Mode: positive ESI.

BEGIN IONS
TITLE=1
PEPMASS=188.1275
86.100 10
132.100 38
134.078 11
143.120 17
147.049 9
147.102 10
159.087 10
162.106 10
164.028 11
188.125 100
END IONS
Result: By mass alone: 147.102 C7H15O3+. RT = 0.6 min

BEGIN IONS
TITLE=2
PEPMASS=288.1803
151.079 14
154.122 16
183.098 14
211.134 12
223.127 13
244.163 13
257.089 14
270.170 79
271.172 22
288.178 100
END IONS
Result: Ion formula probably C14H26NO5+. RT = 1.1 min

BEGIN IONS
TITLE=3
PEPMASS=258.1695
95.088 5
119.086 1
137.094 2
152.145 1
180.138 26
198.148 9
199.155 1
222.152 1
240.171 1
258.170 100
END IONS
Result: Losses from the precursor: C2H4O2 to 198.148. Candidate ion formulas, none certain: C13H24NO4+ (score 0.43, explains 44%). RT = 2.1 min

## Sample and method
Organism: Homo sapiens
Acquired on: maXis
Material: feces
Clinical group: healthy
Method: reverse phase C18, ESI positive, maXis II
Extract: methanol-water (1:1)
Data set: twin study
MassIVE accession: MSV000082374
